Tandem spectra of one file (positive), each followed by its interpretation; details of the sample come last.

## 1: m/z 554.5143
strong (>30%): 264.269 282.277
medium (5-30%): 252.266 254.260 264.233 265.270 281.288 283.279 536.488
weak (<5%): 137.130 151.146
Composition C34H68NO4+; not identified further. Observed at 608 s.

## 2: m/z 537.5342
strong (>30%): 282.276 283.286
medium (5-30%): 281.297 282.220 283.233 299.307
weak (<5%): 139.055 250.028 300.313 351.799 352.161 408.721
Composition C34H69N2O2+; not identified further. A better scan would help confirm this. Some main peaks are unassigned, so the spectrum may be mixed. Observed at 610 s.

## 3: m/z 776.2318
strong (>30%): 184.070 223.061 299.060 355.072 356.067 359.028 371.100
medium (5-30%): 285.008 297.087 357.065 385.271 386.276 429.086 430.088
Likely siloxane background ion. Observed at 614 s.

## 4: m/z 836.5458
strong (>30%): 184.073
medium (5-30%): 145.103 157.094 159.116 [C12H15+] 265.183 265.255 284.002 285.002 312.248 651.538 652.546 775.349
Ion formula probably C46H79NO10P+. A better scan would help confirm this. Observed at 615 s.

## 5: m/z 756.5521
strong (>30%): 184.073
medium (5-30%): 146.983 [C4H4O4P+] 185.074 711.382 712.381
weak (<5%): 184.891 217.163 229.199 253.141 368.130
Ion formula probably C42H79NO8P+. Observed at 641 s.

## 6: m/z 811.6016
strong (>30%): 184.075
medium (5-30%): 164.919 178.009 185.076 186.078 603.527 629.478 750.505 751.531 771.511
Probably PC 38:4, C46H84NO8P, as [M+H]+. The selected precursor is its M+1 isotope peak. Observed at 677 s.

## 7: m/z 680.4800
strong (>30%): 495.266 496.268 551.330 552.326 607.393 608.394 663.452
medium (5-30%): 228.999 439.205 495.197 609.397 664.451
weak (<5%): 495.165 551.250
Ion formula probably C42H67NO4P+. A better scan would help confirm this. Observed at 706 s.

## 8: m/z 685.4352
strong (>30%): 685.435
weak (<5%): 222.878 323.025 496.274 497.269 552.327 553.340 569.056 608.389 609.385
Ion formula probably C42H63NaO4P+. Another ion of the same compound would help confirm this. Observed at 707 s.

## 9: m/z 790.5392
strong (>30%): 184.072 651.528
medium (5-30%): 95.079 131.091 164.009 185.076 224.873 267.263 603.526 605.547 [C39H73O4+] 606.555 649.507 652.530 790.529 [C45H77NO8P+ precursor]
Ion formula probably C45H77NO8P+. A better scan would help confirm this. Observed at 789 s.

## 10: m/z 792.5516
strong (>30%): 184.073
medium (5-30%): 117.070 [C9H9+] 120.966 164.009 185.072 195.010 341.289 354.277 [C24H36NO+] 605.548 [C39H73O4+] 649.515 651.539 652.541 [C39H75NO4P+] 747.480 790.551
Ion formula probably C45H79NO8P+. Class: Glycerophospholipids. Observed at 790 s.

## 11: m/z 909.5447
strong (>30%): 283.018 [C6H13NaO9P+]
medium (5-30%): 284.023 627.520 [C37H71O7+] 628.554 649.503 [C39H69O7+] 909.538 [C47H83NaO13P+ precursor]
weak (<5%): 184.077 283.974 290.984 305.978 311.122 [C10H25NaO7P+] 341.300 650.526 907.539
Probably PI 38:4, C47H83O13P, as [M+Na]+. Observed at 792 s.

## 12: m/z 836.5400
strong (>30%): 184.073 651.532
medium (5-30%): 146.985 147.098 208.002 229.981 341.306 550.324 649.497 652.543 [C39H75NO4P+] 653.545 695.509 833.580 836.537 [C46H79NO10P+ precursor]
Probably PS 40:6, C46H78NO10P, as [M+H]+. A better scan would help confirm this. Observed at 792 s.

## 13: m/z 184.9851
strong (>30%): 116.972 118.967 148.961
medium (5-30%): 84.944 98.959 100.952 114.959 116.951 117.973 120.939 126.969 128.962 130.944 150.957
Likely inorganic or metal-containing ion. Observed at 801 s.

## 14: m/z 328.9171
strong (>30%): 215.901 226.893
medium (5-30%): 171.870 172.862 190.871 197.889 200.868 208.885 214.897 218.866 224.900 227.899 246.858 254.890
Likely inorganic or metal-containing ion. Observed at 828 s.

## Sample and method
Source: Mus musculus
MS platform: maXis
Sample: method: C18 reverse phase, ESI positive, maXis Impact HD; material: esophagus; treatment: gavage of Taurocholic acid; extract: methanol-water (7:3); health: healthy; background: antibiotic treated (ampicillin, vancomycin, neomycin, metronidazole)
Dataset: Antibiotic Mice All Tissue
